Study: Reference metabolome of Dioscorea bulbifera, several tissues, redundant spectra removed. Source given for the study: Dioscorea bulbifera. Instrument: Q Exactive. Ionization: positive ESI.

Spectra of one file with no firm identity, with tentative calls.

{"spectrumId": 1, "ce": 27.5, "parentMz": 210.1121, "mz_values": [79.055, 91.055, 103.054, 105.070, 107.049, 117.070, 118.065, 119.073, 120.081, 129.070, 131.049, 146.096, 163.039, 164.107, 210.112], "intensity_values": [0.02, 0.04, 0.06, 0.07, 0.02, 0.02, 0.04, 0.07, 0.08, 0.05, 0.02, 0.08, 0.03, 1.00, 0.12], "ann": ["", "C7H7+ (C4H9NO3 lost)", "C8H7+ (C3H9NO3 lost)", "C8H9+ (C3H7NO3 lost)", "", "", "", "", "C8H10N+ (C3H6O3 lost)", "C10H9+ (CH7NO3 lost)", "", "C10H12N+ (CH2O2 + H2O lost)", "", "C10H14NO+ (CH2O2 lost)", "C11H16NO3+ precursor"]}
[M+H]+ of C11H15NO3; best candidate, uncertain: 2-(2-hydroxyethylamino)-3-phenylpropanoic acid, O=C(O)C(Cc1ccccc1)NCCO. Confidence 0.66.
Structure candidates for C11H15NO3 [M+H]+, most likely first: 2-(2-hydroxyethylamino)-3-phenylpropanoic acid, O=C(O)C(Cc1ccccc1)NCCO, p=0.66; not listed, p=0.34

{"spectrumId": 2, "ce": 27.5, "parentMz": 211.1689, "mz_values": [55.055, 59.050, 67.055, 69.071, 71.050, 79.055, 81.070, 91.055, 93.070, 95.049, 95.086, 99.081, 105.070, 107.086, 109.101, 111.081, 119.086, 121.101, 123.117, 125.096, 133.101, 135.117, 147.117, 151.112, 163.148, 175.148, 193.159, 211.169], "intensity_values": [0.33, 0.72, 0.43, 0.24, 0.19, 0.26, 0.69, 0.27, 0.76, 0.24, 0.81, 0.24, 0.33, 0.88, 0.58, 1.00, 0.74, 0.25, 0.24, 0.22, 0.48, 0.97, 0.23, 0.51, 0.71, 0.49, 0.20, 0.32], "ann": ["C4H7+ (C9H16O2 lost)", "C3H7O+ (C10H16O lost)", "C5H7+ (C8H16O2 lost)", "C5H9+ (C8H14O2 lost)", "C4H7O+ (C9H16O lost)", "C6H7+ (C7H16O2 lost)", "C6H9+ (C7H14O2 lost)", "C7H7+ (C6H16O2 lost)", "C7H9+ (C6H14O2 lost)", "C6H7O+ (C7H16O lost)", "C7H11+ (C6H12O2 lost)", "C6H11O+ (C7H12O lost)", "C8H9+ (C5H14O2 lost)", "C8H11+ (C5H12O2 lost)", "C8H13+ (C5H10O2 lost)", "C7H11O+ (C6H12O lost)", "", "C9H13+ (C4H10O2 lost)", "C9H15+ (C4H8O2 lost)", "C8H13O+ (C5H10O lost)", "C10H13+ (C3H10O2 lost)", "C10H15+ (C3H8O2 lost)", "C11H15+ (C2H8O2 lost)", "C10H15O+ (C3H8O lost)", "C12H19+ (CH4O2 lost)", "C13H19+ (2 H2O lost)", "C13H21O+ (H2O lost)", "C13H23O2+ precursor"]}
C13H23O2+; most likely C13H22O2 as [M+H]+. No structure assigned. Confidence 0.79.

{"spectrumId": 3, "ce": 27.5, "parentMz": 215.1639, "mz_values": [55.055, 67.055, 69.070, 71.050, 79.055, 81.070, 83.050, 83.086, 85.065, 91.055, 93.070, 95.086, 97.065, 105.070, 111.044, 119.086, 128.061, 131.085, 133.101, 135.117, 137.132, 145.101, 150.969, 159.117, 161.132, 171.080, 179.143, 197.152], "intensity_values": [0.41, 0.40, 0.30, 0.17, 0.27, 0.79, 0.41, 0.30, 0.29, 0.23, 0.29, 1.00, 0.22, 0.36, 0.15, 0.49, 0.20, 0.23, 0.28, 0.19, 0.16, 0.18, 0.50, 0.16, 0.67, 0.57, 0.33, 0.17], "ann": ["C4H7+ (C8H16O3 lost)", "C5H7+ (C7H16O3 lost)", "C5H9+ (C7H14O3 lost)", "C4H7O+ (C8H16O2 lost)", "C6H7+ (C6H16O3 lost)", "C6H9+ (C6H14O3 lost)", "C5H7O+ (C7H16O2 lost)", "C6H11+ (C6H12O3 lost)", "C5H9O+ (C7H14O2 lost)", "C7H7+ (C5H16O3 lost)", "C7H9+ (C5H14O3 lost)", "C7H11+ (C5H12O3 lost)", "C6H9O+ (C6H14O2 lost)", "C8H9+ (C4H14O3 lost)", "C6H7O2+ (C6H16O lost)", "C9H11+ (C3H12O3 lost)", "", "C10H11+ (C2H12O3 lost)", "C10H13+ (C2H10O3 lost)", "C10H15+ (C2H8O3 lost)", "C10H17+ (C2H6O3 lost)", "C11H13+ (CH10O3 lost)", "", "", "C12H17+ (3 H2O lost)", "", "C12H19O+ (2 H2O lost)", ""]}
C12H23O3+; most likely C12H22O3 as [M+H]+. No structure assigned. Confidence 0.82.

{"spectrumId": 4, "ce": 27.5, "parentMz": 216.1956, "mz_values": [55.055, 57.071, 67.055, 69.071, 79.055, 81.070, 83.050, 83.086, 86.060, 93.070, 95.086, 97.065, 97.101, 101.060, 107.086, 109.101, 111.044, 111.081, 121.101, 125.096, 129.055, 155.070, 163.148, 173.081, 181.158, 198.112, 198.185, 202.026], "intensity_values": [1.00, 0.28, 0.26, 0.65, 0.19, 0.46, 0.51, 0.88, 0.18, 0.33, 0.37, 0.28, 0.53, 0.19, 0.37, 0.13, 0.53, 0.24, 0.28, 0.17, 0.18, 0.78, 0.82, 0.37, 0.36, 0.23, 0.17, 0.28], "ann": ["C4H7+ (C8H19NO2 lost)", "C4H9+ (C8H17NO2 lost)", "C5H7+ (C7H19NO2 lost)", "C5H9+ (C7H17NO2 lost)", "C6H7+ (C6H19NO2 lost)", "C6H9+ (C6H17NO2 lost)", "C5H7O+ (C7H19NO lost)", "C6H11+ (C6H15NO2 lost)", "", "C7H9+ (C5H17NO2 lost)", "C7H11+ (C5H15NO2 lost)", "C6H9O+ (C6H17NO lost)", "C7H13+ (C5H13NO2 lost)", "C5H9O2+ (C7H17N lost)", "C8H11+ (C4H15NO2 lost)", "C8H13+ (C4H13NO2 lost)", "", "C7H11O+ (C5H15NO lost)", "C9H13+ (C3H13NO2 lost)", "", "", "", "C12H19+ (2 H2O + NH3 lost)", "", "C12H21O+ (H2O + NH3 lost)", "", "C12H24NO+ (H2O lost)", ""]}
C12H26NO2+; most likely C12H22O2 as [M+NH4]+. No structure assigned. Confidence 0.79.

{"spectrumId": 5, "ce": 27.5, "parentMz": 217.1219, "mz_values": [55.055, 67.055, 69.070, 70.893, 71.050, 83.050, 85.029, 85.065, 87.044, 89.024, 89.060, 91.055, 101.060, 105.070, 111.044, 113.060, 115.054, 117.070, 127.075, 129.055, 129.070, 131.085, 155.070, 173.081, 174.031, 199.096, 202.026, 217.123], "intensity_values": [0.26, 0.04, 0.03, 0.03, 0.04, 0.38, 1.00, 0.04, 0.03, 0.04, 0.05, 0.42, 0.14, 0.04, 0.43, 0.15, 0.09, 0.97, 0.09, 0.13, 0.06, 0.05, 0.63, 0.33, 0.05, 0.04, 0.27, 0.26], "ann": ["C4H7+ (C10H10O2 lost)", "", "", "", "C4H7O+ (C10H10O lost)", "C5H7O+ (C9H10O lost)", "C4H5O2+ (C10H12 lost)", "", "", "", "", "C7H7+ (C7H10O2 lost)", "C5H9O2+ (C9H8 lost)", "", "C6H7O2+ (C8H10 lost)", "C6H9O2+ (C8H8 lost)", "C9H7+ (C5H10O2 lost)", "C9H9+ (C5H8O2 lost)", "C7H11O2+ (C7H6 lost)", "", "C10H9+ (C4H8O2 lost)", "C10H11+ (C4H6O2 lost)", "", "", "", "", "", "C14H17O2+ precursor"]}
Tentative composition C14H17O2+. Confidence 0.90.

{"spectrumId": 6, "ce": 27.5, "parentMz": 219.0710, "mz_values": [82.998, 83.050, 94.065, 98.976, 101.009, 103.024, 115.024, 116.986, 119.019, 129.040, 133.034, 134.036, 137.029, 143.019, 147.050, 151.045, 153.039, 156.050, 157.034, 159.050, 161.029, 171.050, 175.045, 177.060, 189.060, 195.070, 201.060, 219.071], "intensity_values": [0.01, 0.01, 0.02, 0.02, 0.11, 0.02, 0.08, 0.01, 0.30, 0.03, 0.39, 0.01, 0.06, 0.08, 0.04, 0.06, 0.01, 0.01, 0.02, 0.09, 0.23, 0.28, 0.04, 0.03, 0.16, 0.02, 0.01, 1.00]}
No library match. No formula scored well. Neutral losses: CH2O to 189.060, C2H4O2 to 159.050.

{"spectrumId": 7, "ce": 27.5, "parentMz": 221.0917, "mz_values": [70.066, 82.029, 94.066, 105.070, 116.071, 121.065, 130.065, 132.044, 133.101, 134.060, 146.060, 147.116, 148.076, 157.076, 158.060, 160.075, 162.055, 175.086, 175.111, 176.072, 176.089, 186.055, 204.065, 221.092], "intensity_values": [0.02, 0.02, 0.03, 0.03, 0.02, 0.03, 0.50, 0.33, 0.02, 0.08, 0.02, 0.03, 0.05, 0.20, 0.68, 0.04, 0.15, 1.00, 0.04, 0.02, 0.02, 0.06, 0.20, 0.22], "ann": ["", "", "", "", "", "", "C9H8N+ (C2H5NO3 lost)", "C8H6NO+ (C3H7NO2 lost)", "", "C8H8NO+ (C3H5NO2 lost)", "", "", "C9H10NO+ (C2H3NO2 lost)", "C10H9N2+ (CH2O2 + H2O lost)", "C10H8NO+ (CH5NO2 lost)", "", "C9H8NO2+ (C2H5NO lost)", "C10H11N2O+ (CH2O2 lost)", "", "", "", "C11H8NO2+ (H2O + NH3 lost)", "C11H10NO3+ (NH3 lost)", "C11H13N2O3+ precursor"]}
[M+H]+ of C11H12N2O3; best candidate, uncertain: Oxindolylalanine, NC(CC1C(=O)Nc2ccccc21)C(=O)O. Confidence 0.62.
Structure candidates for C11H12N2O3 [M+H]+, most likely first: Oxindolylalanine, NC(CC1C(=O)Nc2ccccc21)C(=O)O, p=0.62; O=C(O)C1CC2c3ccccc3NOC2N1, p=0.04; 2-(3-amino-2-oxo-3,4-dihydro-1H-quinolin-4-yl)acetic acid, NC1C(=O)Nc2ccccc2C1CC(=O)O, p=0.04; O=C(O)C1CC2(O)c3ccccc3NC2N1, p=0.03; not listed, p=0.27

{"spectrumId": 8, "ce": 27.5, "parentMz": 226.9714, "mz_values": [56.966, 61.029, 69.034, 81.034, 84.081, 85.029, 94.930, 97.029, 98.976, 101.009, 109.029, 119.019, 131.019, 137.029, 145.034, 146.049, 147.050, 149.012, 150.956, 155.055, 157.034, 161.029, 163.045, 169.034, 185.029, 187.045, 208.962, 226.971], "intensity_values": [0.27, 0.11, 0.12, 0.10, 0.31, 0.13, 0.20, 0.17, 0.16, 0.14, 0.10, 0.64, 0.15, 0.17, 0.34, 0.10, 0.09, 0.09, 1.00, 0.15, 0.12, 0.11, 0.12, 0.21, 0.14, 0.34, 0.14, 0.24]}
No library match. No formula scored well. Neutral losses: H2O to 208.962, C5H8O4 to 94.930.

{"spectrumId": 9, "ce": 27.5, "parentMz": 227.0909, "mz_values": [55.019, 65.039, 67.055, 73.029, 82.042, 85.029, 91.055, 95.050, 97.065, 100.112, 107.049, 110.036, 121.065, 123.044, 125.024, 125.060, 140.047, 142.026, 153.054, 155.070, 167.070, 171.065, 173.081, 179.070, 181.049, 182.053, 209.081, 227.091], "intensity_values": [0.06, 0.08, 0.04, 0.39, 0.03, 0.05, 0.03, 0.07, 0.03, 0.05, 0.02, 0.04, 0.02, 0.09, 0.04, 0.03, 0.52, 0.03, 0.02, 0.54, 0.21, 0.06, 0.04, 0.03, 1.00, 0.02, 0.18, 0.11], "ann": ["C3H3O+ (C8H12O4 lost)", "C5H5+ (C6H10O5 lost)", "C5H7+ (C6H8O5 lost)", "C3H5O2+ (C8H10O3 lost)", "", "C4H5O2+ (C7H10O3 lost)", "", "C6H7O+ (C5H8O4 lost)", "", "", "", "", "", "C7H7O2+ (C4H8O3 lost)", "", "", "C7H8O3+•", "", "", "C8H11O3+ (C3H4O2 lost)", "C9H11O3+ (C2H4O2 lost)", "C8H11O4+ (C3H4O lost)", "C8H13O4+ (C3H2O lost)", "", "C9H9O4+ (C2H6O lost)", "", "C11H13O4+ (H2O lost)", "C11H15O5+ precursor"]}
[M+H]+ of C11H14O5; best candidate, uncertain: COc1cc(C(=O)CCO)cc(OC)c1O. Confidence 0.67.
Structure candidates for C11H14O5 [M+H]+, most likely first: COc1cc(C(=O)CCO)cc(OC)c1O, p=0.67; not listed, p=0.33

{"spectrumId": 10, "ce": 27.5, "parentMz": 227.1273, "mz_values": [67.055, 71.050, 79.055, 85.065, 91.055, 93.070, 95.050, 105.070, 107.049, 107.086, 111.044, 117.070, 119.086, 121.065, 121.101, 125.060, 129.070, 131.085, 145.101, 149.096, 155.070, 163.112, 165.091, 167.106, 181.049, 191.106, 209.117, 227.127], "intensity_values": [0.26, 0.17, 0.27, 1.00, 0.18, 0.26, 0.12, 0.21, 0.10, 0.29, 0.12, 0.08, 0.17, 0.14, 0.22, 0.09, 0.08, 0.67, 0.30, 0.65, 0.09, 0.25, 0.09, 0.32, 0.13, 0.54, 0.47, 0.18], "ann": ["C5H7+ (C7H12O4 lost)", "C4H7O+ (piece *C=CCCO)", "C6H7+ (C6H12O4 lost)", "C5H9O+ (piece *CC=CCCO)", "C7H7+ (C5H12O4 lost)", "C7H9+ (C5H10O4 lost)", "C6H7O+ (C6H12O3 lost)", "C8H9+ (C4H10O4 lost)", "C7H7O+ (C5H12O3 lost)", "C8H11+ (C4H8O4 lost)", "C6H7O2+ (C6H12O2 lost)", "C9H9+ (C3H10O4 lost)", "C9H11+ (C3H8O4 lost)", "C8H9O+ (C4H10O3 lost)", "C9H13+ (C3H6O4 lost)", "C7H9O2+ (C5H10O2 lost)", "C10H9+ (C2H10O4 lost)", "C10H11+ (C2H8O4 lost)", "C11H13+ (CH6O4 lost)", "C10H13O+ (C2H6O3 lost)", "C8H11O3+ (piece *CC1C(=O)CCC1CC(=O)O)", "C11H15O+ (CH2O2 + H2O lost)", "C10H13O2+ (C2H6O2 lost)", "C10H15O2+ (piece *C1CCC(=O)C1CC=CCCO)", "", "C12H15O2+ (2 H2O lost)", "C12H17O3+ (H2O lost)", "C12H19O4+ precursor"]}
Likely 12-hydroxyjasmonic acid, O=C(O)CC1CCC(=O)C1CC=CCCO (C12H18O4, [M+H]+). Confidence 0.88.
Structure candidates for C12H18O4 [M+H]+, most likely first: 12-hydroxyjasmonic acid, O=C(O)CC1CCC(=O)C1CC=CCCO, p=0.88; 5-[2-(5-acetyloxolan-2-yl)ethyl]oxolan-2-one, CC(=O)C1CCC(CCC2CCC(=O)O2)O1, p=0.03; not listed, p=0.09

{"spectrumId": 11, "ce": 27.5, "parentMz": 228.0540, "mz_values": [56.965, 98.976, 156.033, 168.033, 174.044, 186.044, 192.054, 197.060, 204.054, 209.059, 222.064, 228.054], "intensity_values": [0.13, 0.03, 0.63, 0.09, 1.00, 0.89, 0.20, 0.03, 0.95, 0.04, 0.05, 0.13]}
Reads as calcium adduct ion (CaC8H14NO4+). Confidence 0.89.

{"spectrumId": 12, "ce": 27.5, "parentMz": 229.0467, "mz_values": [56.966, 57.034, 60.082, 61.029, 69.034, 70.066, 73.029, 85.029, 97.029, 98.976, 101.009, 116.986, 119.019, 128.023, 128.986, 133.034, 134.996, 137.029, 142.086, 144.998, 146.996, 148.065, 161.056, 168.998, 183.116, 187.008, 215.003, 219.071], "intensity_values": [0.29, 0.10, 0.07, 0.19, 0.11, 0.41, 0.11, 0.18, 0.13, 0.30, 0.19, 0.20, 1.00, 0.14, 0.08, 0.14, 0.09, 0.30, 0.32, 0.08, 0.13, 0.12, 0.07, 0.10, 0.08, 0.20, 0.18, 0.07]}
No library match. No formula scored well. By mass alone: 97.029 C5H5O2+, 85.029 C4H5O2+.

{"spectrumId": 13, "ce": 27.5, "parentMz": 229.1431, "mz_values": [67.055, 79.055, 81.070, 91.055, 93.070, 105.070, 109.101, 119.086, 123.117, 128.062, 129.070, 131.085, 141.069, 142.077, 143.085, 145.100, 147.117, 153.070, 155.085, 157.101, 159.117, 165.128, 168.093, 175.112, 183.116, 187.112, 201.127, 229.144], "intensity_values": [1.00, 0.20, 0.68, 0.43, 0.22, 0.64, 0.69, 0.43, 0.32, 0.22, 0.25, 0.26, 0.18, 0.18, 0.37, 0.24, 0.98, 0.19, 0.29, 0.43, 0.16, 0.39, 0.37, 0.20, 0.95, 0.17, 0.20, 0.94], "ann": ["C5H7+ (C7H14O4 lost)", "C6H7+ (C6H14O4 lost)", "C6H9+ (C6H12O4 lost)", "C7H7+ (C5H14O4 lost)", "C7H9+ (C5H12O4 lost)", "C8H9+ (C4H12O4 lost)", "C8H13+ (C4H8O4 lost)", "C9H11+ (C3H10O4 lost)", "C9H15+ (C3H6O4 lost)", "C10H8+•", "C10H9+ (C2H12O4 lost)", "C10H11+ (C2H10O4 lost)", "C11H9+ (CH12O4 lost)", "C11H10+•", "C11H11+ (CH10O4 lost)", "C11H13+ (CH8O4 lost)", "C11H15+ (CH6O4 lost)", "", "", "C12H13+ (H8O4 lost)", "", "C11H17O+ (CH2O2 + H2O lost)", "", "C12H15O+ (3 H2O lost)", "", "", "", "C12H21O4+ precursor"]}
Likely the lipid FA 12:2;O2 (C12H20O4, [M+H]+). Confidence 0.75.

{"spectrumId": 14, "ce": 27.5, "parentMz": 229.1795, "mz_values": [55.055, 67.055, 69.034, 69.071, 81.070, 83.050, 83.086, 85.065, 91.055, 93.070, 95.086, 105.070, 107.086, 109.101, 123.117, 127.112, 131.086, 135.117, 143.085, 155.085, 167.143, 168.093, 169.122, 183.117, 193.159, 201.127, 211.169, 229.176], "intensity_values": [0.68, 0.44, 0.21, 0.28, 0.40, 0.65, 0.43, 0.32, 0.22, 0.24, 0.27, 0.36, 0.37, 1.00, 0.40, 0.31, 0.19, 0.30, 0.35, 0.28, 0.33, 0.37, 0.44, 0.73, 0.19, 0.20, 0.61, 0.21], "ann": ["C4H7+ (C9H18O3 lost)", "C5H7+ (C8H18O3 lost)", "C4H5O+ (C9H20O2 lost)", "C5H9+ (C8H16O3 lost)", "C6H9+ (C7H16O3 lost)", "C5H7O+ (C8H18O2 lost)", "C6H11+ (C7H14O3 lost)", "C5H9O+ (C8H16O2 lost)", "C7H7+ (C6H18O3 lost)", "C7H9+ (C6H16O3 lost)", "C7H11+ (C6H14O3 lost)", "C8H9+ (C5H16O3 lost)", "C8H11+ (C5H14O3 lost)", "C8H13+ (C5H12O3 lost)", "C9H15+ (C4H10O3 lost)", "C8H15O+ (C5H10O2 lost)", "C10H11+ (C3H14O3 lost)", "C10H15+ (C3H10O3 lost)", "", "", "C11H19O+ (C2H6O2 lost)", "", "C10H17O2+ (C3H8O lost)", "", "C13H21O+ (2 H2O lost)", "", "C13H23O2+ (H2O lost)", ""]}
C13H25O3+; most likely C13H24O3 as [M+H]+. No structure assigned. Confidence 0.82.

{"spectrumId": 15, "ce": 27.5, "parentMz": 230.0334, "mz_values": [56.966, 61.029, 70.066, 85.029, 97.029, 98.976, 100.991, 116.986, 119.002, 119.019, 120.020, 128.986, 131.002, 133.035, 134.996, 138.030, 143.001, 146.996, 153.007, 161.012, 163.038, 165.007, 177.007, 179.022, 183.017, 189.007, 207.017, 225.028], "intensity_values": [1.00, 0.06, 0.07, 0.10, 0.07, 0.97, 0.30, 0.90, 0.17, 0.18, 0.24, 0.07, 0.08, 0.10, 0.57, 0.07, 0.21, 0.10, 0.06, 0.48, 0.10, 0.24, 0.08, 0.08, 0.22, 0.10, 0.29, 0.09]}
Reads as calcium adduct ion (CaC7H12NO5+). Confidence 0.70.

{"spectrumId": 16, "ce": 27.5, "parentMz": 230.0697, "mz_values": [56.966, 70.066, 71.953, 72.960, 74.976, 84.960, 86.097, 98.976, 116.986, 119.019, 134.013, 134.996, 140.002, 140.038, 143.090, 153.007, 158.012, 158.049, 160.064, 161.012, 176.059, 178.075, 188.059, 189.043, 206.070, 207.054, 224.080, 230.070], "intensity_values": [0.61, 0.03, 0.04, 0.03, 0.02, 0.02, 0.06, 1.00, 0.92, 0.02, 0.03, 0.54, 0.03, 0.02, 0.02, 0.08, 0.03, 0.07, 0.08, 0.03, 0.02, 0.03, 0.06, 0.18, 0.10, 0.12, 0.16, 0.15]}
Reads as calcium adduct ion (CaC8H16NO4+). Confidence 0.90.

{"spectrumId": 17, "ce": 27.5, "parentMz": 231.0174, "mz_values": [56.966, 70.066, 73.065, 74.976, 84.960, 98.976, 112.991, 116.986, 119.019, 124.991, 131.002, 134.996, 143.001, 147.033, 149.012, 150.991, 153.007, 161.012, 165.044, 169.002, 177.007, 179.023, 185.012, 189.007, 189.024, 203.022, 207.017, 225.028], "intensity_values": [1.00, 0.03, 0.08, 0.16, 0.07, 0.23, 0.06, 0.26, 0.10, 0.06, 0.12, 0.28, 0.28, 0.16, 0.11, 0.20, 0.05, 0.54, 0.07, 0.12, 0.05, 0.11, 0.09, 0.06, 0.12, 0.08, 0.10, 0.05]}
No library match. No formula scored well. Neutral losses: C5H8O4 to 98.976. By mass alone: 73.065 C4H9O+.

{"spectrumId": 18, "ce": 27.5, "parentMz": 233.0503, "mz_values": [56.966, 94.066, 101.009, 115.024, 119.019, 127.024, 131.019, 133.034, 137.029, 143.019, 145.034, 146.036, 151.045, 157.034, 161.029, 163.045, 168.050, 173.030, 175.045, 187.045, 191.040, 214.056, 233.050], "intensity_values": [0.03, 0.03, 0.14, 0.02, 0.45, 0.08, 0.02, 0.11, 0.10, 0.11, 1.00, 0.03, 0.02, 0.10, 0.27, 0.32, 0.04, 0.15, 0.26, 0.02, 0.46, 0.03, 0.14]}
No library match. No formula scored well. Neutral losses: C2H2O to 191.040, C2H4O2 to 173.030, C5H8O4 to 101.009.

{"spectrumId": 19, "ce": 27.5, "parentMz": 234.1485, "mz_values": [55.055, 69.071, 81.070, 91.055, 103.054, 105.070, 115.055, 123.044, 129.070, 131.049, 136.062, 137.059, 143.049, 143.086, 147.044, 148.052, 149.060, 157.065, 160.052, 161.060, 162.067, 164.070, 171.080, 171.117, 175.075, 199.112, 217.122, 234.152], "intensity_values": [0.04, 0.09, 0.06, 0.04, 0.04, 0.04, 0.04, 0.09, 0.14, 0.08, 1.00, 0.05, 0.05, 0.04, 0.08, 0.05, 0.22, 0.10, 0.03, 0.33, 0.05, 0.51, 0.04, 0.05, 0.35, 0.06, 0.42, 0.20], "ann": ["", "C5H9+ (C9H11NO2 lost)", "C6H9+ (C8H11NO2 lost)", "", "C8H7+ (C6H13NO2 lost)", "", "C9H7+ (C5H13NO2 lost)", "C7H7O2+ (C7H13N lost)", "C10H9+ (C4H11NO2 lost)", "C9H7O+ (C5H13NO lost)", "", "C8H9O2+ (C6H11N lost)", "", "C11H11+ (C3H9NO2 lost)", "C9H7O2+ (C5H13N lost)", "", "C9H9O2+ (C5H11N lost)", "C11H9O+ (C3H11NO lost)", "", "C10H9O2+ (C4H11N lost)", "", "C9H10NO2+ (C5H10 lost)", "C12H11O+ (C2H9NO lost)", "C13H15+ (CH5NO2 lost)", "C11H11O2+ (C3H9N lost)", "C14H15O+ (H2O + NH3 lost)", "C14H17O2+ (NH3 lost)", ""]}
The ion is C14H20NO2+. Confidence 0.93.
